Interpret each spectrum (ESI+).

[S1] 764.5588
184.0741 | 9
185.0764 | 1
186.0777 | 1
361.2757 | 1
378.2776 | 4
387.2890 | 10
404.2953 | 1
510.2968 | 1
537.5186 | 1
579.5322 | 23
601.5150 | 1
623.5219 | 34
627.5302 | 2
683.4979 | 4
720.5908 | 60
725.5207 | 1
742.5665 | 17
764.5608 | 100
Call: Best ion formula, uncertain: C44H79NO7P+. Retention time: 6.9 min.

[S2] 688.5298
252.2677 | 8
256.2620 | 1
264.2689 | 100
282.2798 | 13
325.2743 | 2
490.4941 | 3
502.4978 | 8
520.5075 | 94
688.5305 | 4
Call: Ranked ion formulas (unconfirmed): C45H70NO4+ 0.26; C38H74NO9+ 0.16. Retention time: 6.8 min.

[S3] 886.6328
184.0737 | 15 <C5H15NO4P+>
774.6014 | 12
848.6180 | 100 <C49H87NO8P+ (loss of C3H2)>
886.6338 | 20 <C52H89NO8P+ (precursor)>
Call: Likely formula C52H90NO9P ([M+H-H2O]+, ion C52H89NO8P+). (p = 0.81). Retention time: 6.9 min.

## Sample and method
Sample origin: Mus musculus
Sex: male
Time: 1 year old
Method: QTOF positive mode
Material: retinal tissue
Dataset: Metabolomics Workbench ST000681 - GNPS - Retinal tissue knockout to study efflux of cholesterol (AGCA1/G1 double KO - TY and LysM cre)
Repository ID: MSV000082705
